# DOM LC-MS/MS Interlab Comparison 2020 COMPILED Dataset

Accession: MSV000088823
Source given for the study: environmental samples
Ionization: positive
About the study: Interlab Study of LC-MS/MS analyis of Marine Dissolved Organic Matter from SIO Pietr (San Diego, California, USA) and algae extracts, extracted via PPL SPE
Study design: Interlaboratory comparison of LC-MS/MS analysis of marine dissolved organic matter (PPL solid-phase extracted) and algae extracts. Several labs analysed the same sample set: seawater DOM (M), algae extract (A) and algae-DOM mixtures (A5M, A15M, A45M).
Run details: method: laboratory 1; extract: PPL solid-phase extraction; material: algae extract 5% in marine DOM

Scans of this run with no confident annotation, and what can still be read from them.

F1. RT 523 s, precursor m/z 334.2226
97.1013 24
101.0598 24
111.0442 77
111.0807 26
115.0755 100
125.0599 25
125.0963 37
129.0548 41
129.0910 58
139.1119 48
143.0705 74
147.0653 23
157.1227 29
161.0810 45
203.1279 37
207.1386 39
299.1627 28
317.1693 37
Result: Ion C16H32NO6+, likely [M+NH4]+ of C16H28O6; structure open. Estimated probability 0.89.
Peak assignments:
  m/z 97.1013 C7H13+
  m/z 101.0598 C5H9O2+
  m/z 111.0442 C6H7O2+
  m/z 111.0807 C7H11O+
  m/z 115.0755 C6H11O2+
  m/z 125.0599 C7H9O2+
  m/z 125.0963 C8H13O+
  m/z 129.0548 C6H9O3+
  m/z 129.0910 C7H13O2+
  m/z 139.1119 C9H15O+ loss of C7H17NO5
  m/z 143.0705 C7H11O3+ loss of C9H21NO3
  m/z 147.0653 C6H11O4+ loss of C10H21NO2
  m/z 157.1227 C9H17O2+ loss of C7H15NO4
  m/z 161.0810 C7H13O4+ loss of C9H19NO2
  m/z 203.1279 C10H19O4+ loss of C6H13NO2
  m/z 207.1386 C13H19O2+ loss of C3H13NO4

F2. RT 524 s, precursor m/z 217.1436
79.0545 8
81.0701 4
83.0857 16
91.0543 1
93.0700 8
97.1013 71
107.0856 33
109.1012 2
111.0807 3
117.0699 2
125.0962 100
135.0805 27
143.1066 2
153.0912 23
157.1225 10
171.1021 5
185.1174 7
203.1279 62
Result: [M+H]+ of C11H20O4, probably Dimethyl azelate, COC(=O)CCCCCCCC(=O)OC. Class: Fatty Acyls. Estimated probability 0.71.
Chance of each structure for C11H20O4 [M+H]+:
  Dimethyl azelate, COC(=O)CCCCCCCC(=O)OC (71%)
  10-Methoxy-10-oxodecanoic acid, COC(=O)CCCCCCCCC(=O)O (4%)
  something else (25%)
Peak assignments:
  m/z 79.0545 C6H7+ loss of C5H14O4
  m/z 81.0701 C6H9+ loss of C5H12O4
  m/z 83.0857 C6H11+ loss of C5H10O4
  m/z 93.0700 C7H9+ loss of C4H12O4
  m/z 97.1013 C7H13+ loss of C4H8O4
  m/z 107.0856 C8H11+ loss of C3H10O4
  m/z 125.0962 C8H13O+ loss of C3H8O3
  m/z 135.0805 C9H11O+ loss of C2H10O3
  m/z 153.0912 C9H13O2+ loss of C2H8O2
  m/z 157.1225 C9H17O2+ from *CCCCCCCC(=O)OC
  m/z 171.1021 C9H15O3+ loss of C2H6O
  m/z 185.1174 C10H17O3+ loss of CH4O
  m/z 203.1279 C10H19O4+ loss of CH2

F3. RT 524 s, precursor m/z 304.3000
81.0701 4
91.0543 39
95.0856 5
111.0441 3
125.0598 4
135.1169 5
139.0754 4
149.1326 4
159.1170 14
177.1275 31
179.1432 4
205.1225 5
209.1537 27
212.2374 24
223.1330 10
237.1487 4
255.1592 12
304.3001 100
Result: [M]+ of C21H38N; a weak lead is Benzododecinium, CCCCCCCCCCCC[N+](C)(C)Cc1ccccc1 or something close to it. Estimated probability 0.66.
Chance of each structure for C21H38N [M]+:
  Benzododecinium, CCCCCCCCCCCC[N+](C)(C)Cc1ccccc1 (18%)
  something else (82%)
Peak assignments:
  m/z 81.0701 C6H9+
  m/z 91.0543 C7H7+
  m/z 95.0856 C7H11+
  m/z 135.1169 C10H15+ loss of C11H23N
  m/z 149.1326 C11H17+ loss of C10H21N
  m/z 159.1170 C12H15+ loss of C9H23N
  m/z 212.2374 C14H30N+ loss of C7H8
  m/z 304.3001 precursor

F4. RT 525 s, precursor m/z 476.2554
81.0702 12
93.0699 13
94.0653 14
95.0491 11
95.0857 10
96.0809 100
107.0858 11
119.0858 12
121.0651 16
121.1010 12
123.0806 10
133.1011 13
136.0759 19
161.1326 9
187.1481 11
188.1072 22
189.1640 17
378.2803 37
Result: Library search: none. No confident formula. Small ions: 161.1326 C12H17+, 136.0759 C8H10NO+, 133.1011 C10H13+, 123.0806 C8H11O+, 121.1010 C9H13+, 121.0651 C8H9O+, 119.0858 C9H11+, 107.0858 C8H11+, 96.0809 C6H10N+, 95.0857 C7H11+, 95.0491 C6H7O+, 94.0653 C6H8N+, 93.0699 C7H9+, 81.0702 C6H9+.

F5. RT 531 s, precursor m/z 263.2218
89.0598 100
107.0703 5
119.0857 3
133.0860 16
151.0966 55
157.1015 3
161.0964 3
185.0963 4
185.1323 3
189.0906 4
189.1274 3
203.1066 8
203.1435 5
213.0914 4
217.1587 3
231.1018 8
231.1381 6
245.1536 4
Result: [M+H]+ of C14H30O4; a weak lead is 2-[2-(2-octoxyethoxy)ethoxy]ethanol, CCCCCCCCOCCOCCOCCO or something close to it. Class: Organooxygen compounds. Estimated probability 0.51.
Chance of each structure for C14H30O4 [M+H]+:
  2-[2-(2-octoxyethoxy)ethoxy]ethanol, CCCCCCCCOCCOCCOCCO (20%)
  something else (80%)
Peak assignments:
  m/z 107.0703 C4H11O3+ loss of C10H20O
  m/z 151.0966 C6H15O4+ loss of C8H16

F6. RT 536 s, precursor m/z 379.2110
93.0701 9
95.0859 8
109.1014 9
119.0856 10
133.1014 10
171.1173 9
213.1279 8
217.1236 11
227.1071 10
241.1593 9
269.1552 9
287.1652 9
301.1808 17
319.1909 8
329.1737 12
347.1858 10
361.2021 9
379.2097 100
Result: Ion formula probably C21H31O6+. Estimated probability 0.82.
Peak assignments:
  m/z 93.0701 C7H9+
  m/z 95.0859 C7H11+
  m/z 109.1014 C8H13+
  m/z 119.0856 C9H11+
  m/z 133.1014 C10H13+
  m/z 171.1173 C13H15+
  m/z 213.1279 C15H17O+ loss of C6H14O5
  m/z 241.1593 C17H21O+ loss of C4H10O5
  m/z 287.1652 C18H23O3+ loss of C3H8O3
  m/z 301.1808 C19H25O3+ loss of C2H6O3
  m/z 319.1909 C19H27O4+ loss of C2H4O2
  m/z 347.1858 C20H27O5+ loss of CH4O
  m/z 361.2021 C21H29O5+ loss of H2O
  m/z 379.2097 precursor

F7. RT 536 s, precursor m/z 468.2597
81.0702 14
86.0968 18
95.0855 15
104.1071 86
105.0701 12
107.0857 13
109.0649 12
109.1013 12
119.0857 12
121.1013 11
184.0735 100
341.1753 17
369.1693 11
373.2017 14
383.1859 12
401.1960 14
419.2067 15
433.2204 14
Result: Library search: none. Tentative formulas, best first: C24H38NO8+ (88% of fragment height). Assuming C24H38NO8+: fragments: 419.2067 C23H31O7+, 401.1960 C23H29O6+, 383.1859 C23H27O5+, 373.2017 C22H29O5+, 369.1693 C22H25O5+, 341.1753 C21H25O4+, 121.1013 C9H13+, 119.0857 C9H11+, 109.1013 C8H13+, 109.0649 C7H9O+, 107.0857 C8H11+, 105.0701 C8H9+, 95.0855 C7H11+, 81.0702 C6H9+.

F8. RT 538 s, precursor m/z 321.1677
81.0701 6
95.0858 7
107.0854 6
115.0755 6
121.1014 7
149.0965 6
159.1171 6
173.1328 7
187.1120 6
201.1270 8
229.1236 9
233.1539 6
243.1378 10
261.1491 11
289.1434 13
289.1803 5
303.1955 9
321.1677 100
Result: Ion formula C16H26NaO5+; adduct and structure open. This ion alone may not settle the call. Estimated probability 0.91.
Peak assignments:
  m/z 81.0701 C6H9+
  m/z 95.0858 C7H11+
  m/z 107.0854 C8H11+
  m/z 115.0755 C6H11O2+
  m/z 121.1014 C9H13+
  m/z 149.0965 C10H13O+ loss of C6H13NaO4
  m/z 159.1171 C12H15+ loss of C4H11NaO5
  m/z 173.1328 C13H17+ loss of C3H9NaO5
  m/z 187.1120 C13H15O+ loss of C3H11NaO4
  m/z 201.1270 C14H17O+ loss of C2H9NaO4
  m/z 233.1539 C15H21O2+ loss of CH5NaO3
  m/z 243.1378 C16H19O2+ loss of H7NaO3
  m/z 261.1491 C16H21O3+ loss of H5NaO2
  m/z 321.1677 precursor

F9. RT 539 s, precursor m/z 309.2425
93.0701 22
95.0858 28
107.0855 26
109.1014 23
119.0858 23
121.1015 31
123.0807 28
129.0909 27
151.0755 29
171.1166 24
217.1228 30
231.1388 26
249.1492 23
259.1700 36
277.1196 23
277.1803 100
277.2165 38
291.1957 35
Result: Ion formula probably C19H33O3+. Estimated probability 0.82.
Peak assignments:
  m/z 93.0701 C7H9+
  m/z 95.0858 C7H11+
  m/z 107.0855 C8H11+
  m/z 109.1014 C8H13+
  m/z 119.0858 C9H11+ loss of C10H22O3
  m/z 121.1015 C9H13+ loss of C10H20O3
  m/z 123.0807 C8H11O+ loss of C11H22O2
  m/z 129.0909 C7H13O2+ loss of C12H20O
  m/z 151.0755 C9H11O2+ loss of C10H22O
  m/z 277.2165 C18H29O2+ loss of CH4O

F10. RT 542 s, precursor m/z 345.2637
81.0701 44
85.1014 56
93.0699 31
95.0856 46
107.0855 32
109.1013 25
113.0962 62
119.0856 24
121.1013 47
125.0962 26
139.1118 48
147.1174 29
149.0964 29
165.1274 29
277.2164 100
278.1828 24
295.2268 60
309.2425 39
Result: A weak lead: FA 18:1;O3 methyl ester, C19H36O5, [M+H]+. Estimated probability 0.53.
Peak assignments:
  m/z 81.0701 C6H9+
  m/z 85.1014 C6H13+
  m/z 93.0699 C7H9+
  m/z 95.0856 C7H11+
  m/z 107.0855 C8H11+
  m/z 109.1013 C8H13+
  m/z 113.0962 C7H13O+
  m/z 119.0856 C9H11+
  m/z 121.1013 C9H13+
  m/z 125.0962 C8H13O+
  m/z 139.1118 C9H15O+
  m/z 147.1174 C11H15+ loss of C8H22O5
  m/z 149.0964 C10H13O+ loss of C9H24O4
  m/z 165.1274 C11H17O+ loss of C8H20O4
  m/z 277.2164 C18H29O2+ loss of CH8O3
  m/z 295.2268 C18H31O3+ loss of CH6O2
  m/z 309.2425 C19H33O3+ loss of 2 H2O

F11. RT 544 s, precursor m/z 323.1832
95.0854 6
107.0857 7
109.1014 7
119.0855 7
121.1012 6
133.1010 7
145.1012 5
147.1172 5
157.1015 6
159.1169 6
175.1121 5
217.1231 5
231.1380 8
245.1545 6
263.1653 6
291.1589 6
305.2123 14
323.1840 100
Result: Ion C16H28NaO5+, likely [M+Na]+ of C16H28O5; structure open. This ion alone may not settle the call. Estimated probability 0.84.
Peak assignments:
  m/z 95.0854 C7H11+
  m/z 107.0857 C8H11+
  m/z 109.1014 C8H13+
  m/z 119.0855 C9H11+
  m/z 121.1012 C9H13+
  m/z 133.1010 C10H13+ loss of C6H15NaO5
  m/z 145.1012 C11H13+ loss of C5H15NaO5
  m/z 147.1172 C11H15+ loss of C5H13NaO5
  m/z 157.1015 C12H13+ loss of C4H15NaO5
  m/z 159.1169 C12H15+ loss of C4H13NaO5
  m/z 175.1121 C12H15O+ loss of C4H13NaO4
  m/z 217.1231 C14H17O2+ loss of C2H11NaO3
  m/z 231.1380 C15H19O2+ loss of CH9NaO3
  m/z 245.1545 C16H21O2+ loss of H7NaO3
  m/z 263.1653 C16H23O3+ loss of H5NaO2
  m/z 323.1840 precursor

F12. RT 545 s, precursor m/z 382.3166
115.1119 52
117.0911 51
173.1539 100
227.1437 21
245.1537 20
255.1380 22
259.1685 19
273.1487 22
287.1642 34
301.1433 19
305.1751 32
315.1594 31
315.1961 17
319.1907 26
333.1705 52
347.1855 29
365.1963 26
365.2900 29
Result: Ion C19H44NO6+, likely [M+NH4]+ of C19H40O6; structure open. Much of the strong signal is not assigned to this ion.

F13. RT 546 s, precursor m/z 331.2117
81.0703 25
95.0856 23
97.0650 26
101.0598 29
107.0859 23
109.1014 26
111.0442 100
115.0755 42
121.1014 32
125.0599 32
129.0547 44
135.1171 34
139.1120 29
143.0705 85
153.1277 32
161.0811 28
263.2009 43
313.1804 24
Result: Ion C17H31O6+, likely [M+H]+ of C17H30O6; structure open. Estimated probability 0.85.
Peak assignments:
  m/z 81.0703 C6H9+
  m/z 95.0856 C7H11+
  m/z 97.0650 C6H9O+
  m/z 101.0598 C5H9O2+
  m/z 107.0859 C8H11+
  m/z 109.1014 C8H13+
  m/z 111.0442 C6H7O2+
  m/z 115.0755 C6H11O2+
  m/z 121.1014 C9H13+
  m/z 125.0599 C7H9O2+
  m/z 129.0547 C6H9O3+
  m/z 135.1171 C10H15+ loss of C7H16O6
  m/z 139.1120 C9H15O+ loss of C8H16O5
  m/z 143.0705 C7H11O3+ loss of C10H20O3
  m/z 153.1277 C10H17O+ loss of C7H14O5
  m/z 161.0811 C7H13O4+ loss of C10H18O2

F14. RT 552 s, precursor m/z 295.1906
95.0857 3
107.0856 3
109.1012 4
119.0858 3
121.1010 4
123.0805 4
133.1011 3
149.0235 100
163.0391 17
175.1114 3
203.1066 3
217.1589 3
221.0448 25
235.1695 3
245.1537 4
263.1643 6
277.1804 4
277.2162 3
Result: Ion formula probably C17H27O4+. Estimated probability 0.55.
Peak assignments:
  m/z 149.0235 C8H5O3+ loss of C9H22O
  m/z 245.1537 C16H21O2+ loss of CH6O2
  m/z 263.1643 C16H23O3+ loss of CH4O

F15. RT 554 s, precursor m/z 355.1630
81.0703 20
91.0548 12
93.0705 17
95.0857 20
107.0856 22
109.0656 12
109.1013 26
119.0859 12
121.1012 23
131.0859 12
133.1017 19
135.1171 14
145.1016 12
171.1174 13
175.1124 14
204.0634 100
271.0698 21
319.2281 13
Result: Tentatively Isoxaben, CCC(C)(CC)c1cc(NC(=O)c2c(OC)cccc2OC)on1 (C18H24N2O4, [M+Na]+). Class: Benzene and substituted derivatives. This scan alone may not settle the call. Estimated probability 0.70.
Chance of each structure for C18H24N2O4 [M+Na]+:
  Isoxaben, CCC(C)(CC)c1cc(NC(=O)c2c(OC)cccc2OC)on1 (70%)
  10-(2-cyanoprop-2-enoyloxy)decyl 2-cyanoprop-2-enoate, C=C(C#N)C(=O)OCCCCCCCCCCOC(=O)C(=C)C#N (3%)
  something else (27%)
Peak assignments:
  m/z 81.0703 C6H9+
  m/z 91.0548 C7H7+
  m/z 93.0705 C7H9+
  m/z 95.0857 C7H11+
  m/z 107.0856 C8H11+
  m/z 109.0656 C7H9O+
  m/z 109.1013 C8H13+
  m/z 119.0859 C9H11+
  m/z 121.1012 C9H13+
  m/z 131.0859 C10H11+
  m/z 133.1017 C10H13+
  m/z 135.1171 C10H15+
  m/z 145.1016 C11H13+
  m/z 171.1174 C13H15+ loss of C5H9N2NaO4
  m/z 175.1124 C12H15O+ loss of C6H9N2NaO3
  m/z 204.0634 C9H11NNaO3+ loss of C9H13NO
  m/z 271.0698 C12H12N2NaO4+ loss of C6H12

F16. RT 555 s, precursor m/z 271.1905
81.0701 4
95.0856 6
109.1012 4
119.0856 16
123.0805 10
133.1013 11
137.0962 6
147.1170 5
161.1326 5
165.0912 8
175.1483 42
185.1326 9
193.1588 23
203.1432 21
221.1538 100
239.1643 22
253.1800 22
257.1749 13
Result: A weak lead: FA 14:2;O2 methyl ester, C15H26O4, [M+H]+. Estimated probability 0.53.
Peak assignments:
  m/z 81.0701 C6H9+ loss of C9H18O4
  m/z 95.0856 C7H11+ loss of C8H16O4
  m/z 109.1012 C8H13+ loss of C7H14O4
  m/z 119.0856 C9H11+ loss of C6H16O4
  m/z 123.0805 C8H11O+ loss of C7H16O3
  m/z 133.1013 C10H13+ loss of C5H14O4
  m/z 137.0962 C9H13O+ loss of C6H14O3
  m/z 147.1170 C11H15+ loss of C4H12O4
  m/z 161.1326 C12H17+ loss of C3H10O4
  m/z 175.1483 C13H19+ loss of C2H8O4
  m/z 185.1326 C14H17+ loss of CH10O4
  m/z 193.1588 C13H21O+ loss of C2H6O3
  m/z 203.1432 C14H19O+ loss of CH8O3
  m/z 221.1538 C14H21O2+ loss of CH6O2
  m/z 239.1643 C14H23O3+ loss of CH4O
  m/z 253.1800 C15H25O3+ loss of H2O
  m/z 257.1749 C14H25O4+ loss of CH2

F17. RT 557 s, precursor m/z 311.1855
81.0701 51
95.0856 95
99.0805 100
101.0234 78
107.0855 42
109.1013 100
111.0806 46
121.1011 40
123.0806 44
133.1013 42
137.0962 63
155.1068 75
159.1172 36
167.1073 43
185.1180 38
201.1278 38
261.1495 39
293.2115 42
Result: Ion formula probably C17H27O5+. This scan alone may not settle the call. Estimated probability 0.87.
Peak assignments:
  m/z 81.0701 C6H9+
  m/z 95.0856 C7H11+
  m/z 99.0805 C6H11O+
  m/z 101.0234 C4H5O3+
  m/z 107.0855 C8H11+
  m/z 109.1013 C8H13+
  m/z 111.0806 C7H11O+
  m/z 121.1011 C9H13+ loss of C8H14O5
  m/z 123.0806 C8H11O+ loss of C9H16O4
  m/z 133.1013 C10H13+ loss of C7H14O5
  m/z 137.0962 C9H13O+ loss of C8H14O4
  m/z 155.1068 C9H15O2+ loss of C8H12O3
  m/z 159.1172 C12H15+ loss of C5H12O5
  m/z 167.1073 C10H15O2+ loss of C7H12O3
  m/z 185.1180 C10H17O3+ loss of C7H10O2
  m/z 201.1278 C14H17O+ loss of C3H10O4
  m/z 261.1495 C16H21O3+ loss of CH6O2

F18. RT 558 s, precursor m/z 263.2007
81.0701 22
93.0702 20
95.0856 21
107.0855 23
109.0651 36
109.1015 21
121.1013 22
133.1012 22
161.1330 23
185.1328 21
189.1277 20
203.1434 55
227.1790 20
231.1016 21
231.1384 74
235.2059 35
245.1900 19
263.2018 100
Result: Ion formula C17H27O2+; adduct and structure open. Possibly formed in the source. Estimated probability 1.00.
Peak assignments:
  m/z 81.0701 C6H9+ loss of C11H18O2
  m/z 93.0702 C7H9+ loss of C10H18O2
  m/z 95.0856 C7H11+ loss of C10H16O2
  m/z 107.0855 C8H11+ loss of C9H16O2
  m/z 109.0651 C7H9O+ loss of C10H18O
  m/z 109.1015 C8H13+ loss of C9H14O2
  m/z 121.1013 C9H13+ loss of C8H14O2
  m/z 133.1012 C10H13+ loss of C7H14O2
  m/z 161.1330 C12H17+ loss of C5H10O2
  m/z 185.1328 C14H17+ loss of C3H10O2
  m/z 189.1277 C13H17O+ loss of C4H10O
  m/z 203.1434 C14H19O+ loss of C3H8O
  m/z 227.1790 C17H23+ loss of 2 H2O
  m/z 235.2059 C16H27O+ loss of CO
  m/z 245.1900 C17H25O+ loss of H2O
  m/z 263.2018 precursor

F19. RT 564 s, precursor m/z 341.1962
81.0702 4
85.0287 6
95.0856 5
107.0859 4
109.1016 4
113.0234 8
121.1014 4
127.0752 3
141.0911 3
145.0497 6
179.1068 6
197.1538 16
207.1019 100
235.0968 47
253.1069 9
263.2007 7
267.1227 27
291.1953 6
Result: Ion C18H29O6+, likely [M+H]+ of C18H28O6; structure open. Estimated probability 0.87.
Peak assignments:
  m/z 81.0702 C6H9+
  m/z 85.0287 C4H5O2+
  m/z 95.0856 C7H11+
  m/z 107.0859 C8H11+
  m/z 113.0234 C5H5O3+
  m/z 145.0497 C6H9O4+ loss of C12H20O2
  m/z 179.1068 C11H15O2+ loss of C7H14O4
  m/z 197.1538 C12H21O2+ loss of C6H8O4
  m/z 207.1019 C12H15O3+ loss of C6H14O3
  m/z 253.1069 C13H17O5+ loss of C5H12O
  m/z 263.2007 C17H27O2+ loss of CH2O4
  m/z 267.1227 C14H19O5+ loss of C4H10O

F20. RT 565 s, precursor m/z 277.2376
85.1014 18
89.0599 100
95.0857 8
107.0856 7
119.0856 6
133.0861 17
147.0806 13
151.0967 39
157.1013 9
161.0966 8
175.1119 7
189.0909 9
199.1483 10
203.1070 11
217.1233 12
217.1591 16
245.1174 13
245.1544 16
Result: Ion C15H33O4+, likely [M+H]+ of C15H32O4; structure open. Class: Organooxygen compounds. Estimated probability 0.81.
Chance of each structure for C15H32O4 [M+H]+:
  2-[2-(2-nonoxyethoxy)ethoxy]ethanol, CCCCCCCCCOCCOCCOCCO (50%)
  something else (50%)
Peak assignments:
  m/z 85.1014 C6H13+ loss of C9H20O4
  m/z 95.0857 C7H11+ loss of C8H22O4
  m/z 107.0856 C8H11+ loss of C7H22O4
  m/z 119.0856 C9H11+ loss of C6H22O4
  m/z 151.0967 C6H15O4+ loss of C9H18

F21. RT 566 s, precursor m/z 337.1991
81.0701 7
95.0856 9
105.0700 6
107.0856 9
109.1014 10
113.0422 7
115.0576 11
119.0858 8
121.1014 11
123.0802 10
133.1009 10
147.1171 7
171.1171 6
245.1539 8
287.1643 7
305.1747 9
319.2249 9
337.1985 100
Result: Ion formula probably C17H30NaO5+. Estimated probability 0.61.
Peak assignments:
  m/z 81.0701 C6H9+
  m/z 95.0856 C7H11+
  m/z 105.0700 C8H9+
  m/z 107.0856 C8H11+
  m/z 109.1014 C8H13+
  m/z 119.0858 C9H11+
  m/z 121.1014 C9H13+
  m/z 123.0802 C8H11O+
  m/z 133.1009 C10H13+
  m/z 147.1171 C11H15+ loss of C6H15NaO5
  m/z 171.1171 C13H15+ loss of C4H15NaO5
  m/z 245.1539 C16H21O2+ loss of CH9NaO3
  m/z 337.1985 precursor

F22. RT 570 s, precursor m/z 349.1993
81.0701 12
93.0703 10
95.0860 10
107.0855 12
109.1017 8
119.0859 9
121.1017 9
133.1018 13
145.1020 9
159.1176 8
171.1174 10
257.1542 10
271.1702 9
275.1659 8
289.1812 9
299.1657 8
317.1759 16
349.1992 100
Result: Ion formula probably C18H30NaO5+. This ion alone may not settle the call. Estimated probability 0.82.
Peak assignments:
  m/z 81.0701 C6H9+
  m/z 93.0703 C7H9+
  m/z 95.0860 C7H11+
  m/z 107.0855 C8H11+
  m/z 109.1017 C8H13+
  m/z 119.0859 C9H11+
  m/z 121.1017 C9H13+
  m/z 133.1018 C10H13+
  m/z 145.1020 C11H13+
  m/z 159.1176 C12H15+ loss of C6H15NaO5
  m/z 171.1174 C13H15+ loss of C5H15NaO5
  m/z 257.1542 C17H21O2+ loss of CH9NaO3
  m/z 271.1702 C18H23O2+ loss of H7NaO3
  m/z 349.1992 precursor

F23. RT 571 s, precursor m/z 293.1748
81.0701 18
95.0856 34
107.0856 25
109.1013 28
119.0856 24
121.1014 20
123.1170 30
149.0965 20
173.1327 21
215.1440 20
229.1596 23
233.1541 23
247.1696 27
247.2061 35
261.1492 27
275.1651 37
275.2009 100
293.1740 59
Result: Ion formula C17H25O4+; adduct and structure open. Estimated probability 0.99.
Peak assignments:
  m/z 81.0701 C6H9+
  m/z 95.0856 C7H11+ loss of C10H14O4
  m/z 107.0856 C8H11+ loss of C9H14O4
  m/z 109.1013 C8H13+ loss of C9H12O4
  m/z 119.0856 C9H11+ loss of C8H14O4
  m/z 121.1014 C9H13+ loss of C8H12O4
  m/z 123.1170 C9H15+ loss of C8H10O4
  m/z 149.0965 C10H13O+ loss of C7H12O3
  m/z 173.1327 C13H17+ loss of C4H8O4
  m/z 215.1440 C15H19O+ loss of C2H6O3
  m/z 229.1596 C16H21O+ loss of CH2O2 + H2O
  m/z 233.1541 C15H21O2+ loss of C2H4O2
  m/z 247.1696 C16H23O2+ loss of CH2O2
  m/z 261.1492 C16H21O3+ loss of CH4O
  m/z 275.1651 C17H23O3+ loss of H2O
  m/z 293.1740 precursor

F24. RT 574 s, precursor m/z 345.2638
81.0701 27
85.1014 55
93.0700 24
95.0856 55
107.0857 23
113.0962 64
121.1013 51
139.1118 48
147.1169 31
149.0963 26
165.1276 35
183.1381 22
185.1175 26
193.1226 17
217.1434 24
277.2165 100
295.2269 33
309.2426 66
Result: A weak lead: FA 18:1;O3 methyl ester, C19H36O5, [M+H]+. Estimated probability 0.54.
Peak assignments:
  m/z 81.0701 C6H9+
  m/z 85.1014 C6H13+
  m/z 93.0700 C7H9+
  m/z 95.0856 C7H11+
  m/z 107.0857 C8H11+
  m/z 113.0962 C7H13O+
  m/z 121.1013 C9H13+
  m/z 139.1118 C9H15O+
  m/z 147.1169 C11H15+ loss of C8H22O5
  m/z 149.0963 C10H13O+ loss of C9H24O4
  m/z 165.1276 C11H17O+ loss of C8H20O4
  m/z 183.1381 C11H19O2+ loss of C8H18O3
  m/z 185.1175 C10H17O3+ loss of C9H20O2
  m/z 217.1434 C11H21O4+ loss of C8H16O
  m/z 277.2165 C18H29O2+ loss of CH8O3
  m/z 295.2269 C18H31O3+ loss of CH6O2
  m/z 309.2426 C19H33O3+ loss of 2 H2O

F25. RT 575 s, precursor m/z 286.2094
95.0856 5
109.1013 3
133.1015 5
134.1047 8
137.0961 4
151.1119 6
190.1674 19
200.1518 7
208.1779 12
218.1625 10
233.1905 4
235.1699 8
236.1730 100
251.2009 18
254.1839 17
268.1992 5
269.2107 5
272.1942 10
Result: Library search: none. No confident formula. Mass differences fit CH4O to 254.1839.
